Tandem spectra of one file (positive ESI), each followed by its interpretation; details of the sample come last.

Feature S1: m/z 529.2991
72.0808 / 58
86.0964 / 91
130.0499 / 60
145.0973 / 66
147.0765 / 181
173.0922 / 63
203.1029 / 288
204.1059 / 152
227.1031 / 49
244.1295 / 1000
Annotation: Tentative composition C23H41N6O8+. RT 157 s.
Peaks: 72.0808: C4H10N+; 86.0964: C5H12N+; 130.0499: C5H8NO3+; 145.0973: C6H13N2O2+; 147.0765: C5H11N2O3+; 173.0922: C7H13N2O3+; 203.1029: C8H15N2O4+; 244.1295: C10H18N3O4+

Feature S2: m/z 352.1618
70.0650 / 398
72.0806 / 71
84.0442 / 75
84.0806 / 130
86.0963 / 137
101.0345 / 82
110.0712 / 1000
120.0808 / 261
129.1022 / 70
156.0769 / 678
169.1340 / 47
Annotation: Tentative composition C15H22N5O5+. RT 157 s.
Peaks: 70.0650: C4H8N+; 72.0806: C4H10N+; 84.0442: C4H6NO+; 84.0806: C5H10N+; 86.0963: C5H12N+; 101.0345: C3H5N2O2+; 110.0712: C5H8N3+; 120.0808: C8H10N+; 129.1022: C6H13N2O+; 156.0769: C6H10N3O2+; 169.1340: C9H17N2O+

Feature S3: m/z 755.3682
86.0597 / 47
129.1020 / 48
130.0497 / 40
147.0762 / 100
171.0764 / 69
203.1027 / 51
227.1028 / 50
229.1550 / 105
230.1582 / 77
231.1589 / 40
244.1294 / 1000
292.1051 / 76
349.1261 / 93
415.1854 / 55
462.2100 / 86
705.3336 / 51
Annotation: Small ions: 171.0764 C7H11N2O3+, 147.0762 C5H11N2O3+. No formula scored well. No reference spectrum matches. RT 158 s.

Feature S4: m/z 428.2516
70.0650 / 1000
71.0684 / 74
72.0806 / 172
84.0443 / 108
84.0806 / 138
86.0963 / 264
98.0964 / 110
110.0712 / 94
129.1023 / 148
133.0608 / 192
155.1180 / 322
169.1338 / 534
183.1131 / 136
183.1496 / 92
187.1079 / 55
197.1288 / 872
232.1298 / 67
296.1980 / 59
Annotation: C19H34N5O6+; most likely C19H33N5O6 as [M+H]+. No structure assigned. RT 158 s.
Peaks: 70.0650: C4H8N+; 72.0806: C4H10N+; 84.0443: C4H6NO+; 84.0806: C5H10N+; 86.0963: C5H12N+; 98.0964: C6H12N+; 110.0712: C5H8N3+; 129.1023: C6H13N2O+; 133.0608: C4H9N2O3+; 155.1180: C8H15N2O+; 169.1338: C9H17N2O+; 183.1131: C9H15N2O2+; 183.1496: C10H19N2O+; 187.1079: C8H15N2O3+; 197.1288: C10H17N2O2+; 232.1298: C9H18N3O4+; 296.1980: C15H26N3O3+

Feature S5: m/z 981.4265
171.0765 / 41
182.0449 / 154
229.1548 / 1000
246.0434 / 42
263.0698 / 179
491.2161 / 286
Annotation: Tentative composition C40H69N8O16S2+. This ion alone may not settle the call. RT 159 s.
Peaks: 171.0765: C7H11N2O3+; 229.1548: C11H21N2O3+

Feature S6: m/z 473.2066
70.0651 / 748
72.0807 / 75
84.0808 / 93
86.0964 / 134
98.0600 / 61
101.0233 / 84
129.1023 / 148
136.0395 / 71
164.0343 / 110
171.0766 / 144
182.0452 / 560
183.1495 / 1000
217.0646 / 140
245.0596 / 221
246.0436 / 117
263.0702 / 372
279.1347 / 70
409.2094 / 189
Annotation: Small ions: 171.0766 C7H11N2O3+, 129.1023 C6H13N2O+, 101.0233 C4H5O3+, 98.0600 C5H8NO+, 86.0964 C5H12N+, 84.0808 C5H10N+, 72.0807 C4H10N+, 70.0651 C4H8N+. No formula scored well. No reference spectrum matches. RT 159 s.

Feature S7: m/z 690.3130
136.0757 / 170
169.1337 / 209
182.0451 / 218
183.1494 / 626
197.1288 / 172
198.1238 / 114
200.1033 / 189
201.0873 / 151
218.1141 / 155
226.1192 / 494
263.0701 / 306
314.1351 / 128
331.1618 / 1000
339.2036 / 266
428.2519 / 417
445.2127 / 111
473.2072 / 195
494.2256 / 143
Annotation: Small ions: 169.1337 C9H17N2O+, 136.0757 C8H10NO+. No formula scored well. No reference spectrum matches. RT 160 s.

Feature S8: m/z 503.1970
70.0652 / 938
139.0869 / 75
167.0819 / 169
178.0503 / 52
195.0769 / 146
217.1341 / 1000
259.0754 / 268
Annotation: Small ions: 167.0819 C8H11N2O2+, 139.0869 C7H11N2O+, 70.0652 C4H8N+. Ranked ion formulas (unconfirmed): C32H27N2O4+, score 0.17. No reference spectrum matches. RT 162 s.

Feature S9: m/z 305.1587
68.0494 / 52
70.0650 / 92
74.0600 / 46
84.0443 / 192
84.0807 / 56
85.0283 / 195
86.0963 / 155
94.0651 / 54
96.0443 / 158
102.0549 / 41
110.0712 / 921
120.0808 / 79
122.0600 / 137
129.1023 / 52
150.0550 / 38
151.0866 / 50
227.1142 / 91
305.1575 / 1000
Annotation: Small ions: 151.0866 C8H11N2O+, 129.1023 C6H13N2O+, 122.0600 C7H8NO+, 120.0808 C8H10N+, 110.0712 C5H8N3+, 96.0443 C5H6NO+, 94.0651 C6H8N+, 86.0963 C5H12N+, 85.0283 C4H5O2+, 84.0807 C5H10N+, 84.0443 C4H6NO+, 74.0600 C3H8NO+, 70.0650 C4H8N+, 68.0494 C4H6N+. No formula scored well. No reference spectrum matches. RT 162 s.

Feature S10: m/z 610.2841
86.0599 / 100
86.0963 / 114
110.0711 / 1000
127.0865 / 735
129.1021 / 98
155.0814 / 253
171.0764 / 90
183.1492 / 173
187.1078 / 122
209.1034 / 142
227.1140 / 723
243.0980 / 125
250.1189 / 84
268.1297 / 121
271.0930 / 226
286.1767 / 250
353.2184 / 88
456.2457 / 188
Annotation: Mass differences fit C12H20O10 to 286.1767. Small ions: 171.0764 C7H11N2O3+, 155.0814 C7H11N2O2+, 129.1021 C6H13N2O+, 127.0865 C6H11N2O+, 110.0711 C5H8N3+, 86.0963 C5H12N+, 86.0599 C4H8NO+. No formula scored well. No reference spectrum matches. RT 163 s.

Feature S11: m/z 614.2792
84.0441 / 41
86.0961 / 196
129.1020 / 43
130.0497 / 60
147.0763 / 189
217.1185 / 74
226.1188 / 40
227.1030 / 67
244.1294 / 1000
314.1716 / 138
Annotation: Small ions: 147.0763 C5H11N2O3+, 130.0497 C5H8NO3+, 86.0961 C5H12N+. No formula scored well. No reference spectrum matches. RT 163 s.

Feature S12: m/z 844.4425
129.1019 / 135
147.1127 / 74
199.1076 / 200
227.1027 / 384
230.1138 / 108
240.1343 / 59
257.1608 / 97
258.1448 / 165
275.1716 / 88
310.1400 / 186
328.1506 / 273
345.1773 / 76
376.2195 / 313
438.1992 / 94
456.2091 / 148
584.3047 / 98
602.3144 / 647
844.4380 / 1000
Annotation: Tentative composition C36H62N9O14+. RT 163 s.
Peaks: 129.1019: C6H13N2O+; 147.1127: C6H15N2O2+; 199.1076: C9H15N2O3+; 227.1027: C10H15N2O4+; 230.1138: C9H16N3O4+; 240.1343: C11H18N3O3+; 257.1608: C11H21N4O3+; 258.1448: C11H20N3O4+; 275.1716: C11H23N4O4+; 310.1400: C14H20N3O5+; 844.4380: precursor

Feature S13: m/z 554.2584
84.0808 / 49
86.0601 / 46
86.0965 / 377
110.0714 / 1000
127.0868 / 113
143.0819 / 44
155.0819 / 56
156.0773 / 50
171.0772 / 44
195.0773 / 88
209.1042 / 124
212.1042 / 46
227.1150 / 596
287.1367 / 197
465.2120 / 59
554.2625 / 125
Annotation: Small ions: 155.0819 C7H11N2O2+, 127.0868 C6H11N2O+, 110.0714 C5H8N3+, 86.0965 C5H12N+. No formula scored well. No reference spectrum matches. RT 163 s.

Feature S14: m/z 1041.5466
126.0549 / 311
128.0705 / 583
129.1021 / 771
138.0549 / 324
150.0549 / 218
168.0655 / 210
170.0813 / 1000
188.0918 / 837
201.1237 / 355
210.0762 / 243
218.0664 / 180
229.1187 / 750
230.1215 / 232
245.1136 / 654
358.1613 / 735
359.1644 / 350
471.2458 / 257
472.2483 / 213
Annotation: Small ions: 170.0813 C8H12NO3+, 168.0655 C8H10NO3+, 138.0549 C7H8NO2+, 129.1021 C6H13N2O+, 128.0705 C6H10NO2+, 126.0549 C6H8NO2+. No formula scored well. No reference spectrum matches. RT 164 s.

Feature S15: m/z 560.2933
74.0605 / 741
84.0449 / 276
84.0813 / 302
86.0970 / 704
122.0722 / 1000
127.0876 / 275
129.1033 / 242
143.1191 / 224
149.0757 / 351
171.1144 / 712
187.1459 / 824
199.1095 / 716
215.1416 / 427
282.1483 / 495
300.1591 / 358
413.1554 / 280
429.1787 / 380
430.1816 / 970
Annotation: C24H42N5O10+; most likely C24H41N5O10 as [M+H]+. No structure assigned. Likely class: Polypeptides. This scan alone may not settle the call. RT 164 s.
Candidates for C24H41N5O10 [M+H]+, with the chance of each: CCC(C)C(NC(=O)C(CCC(=O)O)NC(=O)C(N)C(C)O)C(=O)N1CCCC1C(=O)NC(C(=O)O)C(C)O (in silico): 10%; CC(C)CC(NC(=O)C(CCC(=O)O)NC(=O)C(N)C(C)O)C(=O)N1CCCC1C(=O)NC(C(=O)O)C(C)O (in silico): 6%; other: 84%
Peaks: 74.0605: C3H8NO+; 84.0449: C4H6NO+; 84.0813: C5H10N+; 86.0970: C5H12N+; 122.0722: C6H8N3+; 127.0876: C6H11N2O+; 129.1033: C6H13N2O+; 215.1416: C13H17N3+•; 282.1483: C18H20NO2+; 300.1591: C18H22NO3+; 413.1554: C18H25N2O9+; 430.1816: C18H28N3O9+

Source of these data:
Sample origin: Escherichia coli
Mass spectrometer: Orbitrap ID-X
Preparation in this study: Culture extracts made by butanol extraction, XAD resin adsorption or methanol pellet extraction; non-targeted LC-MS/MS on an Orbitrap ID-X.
Medium: M20
Extract: XAD resin
Method: Orbitrap ID-X LC-MS/MS
Data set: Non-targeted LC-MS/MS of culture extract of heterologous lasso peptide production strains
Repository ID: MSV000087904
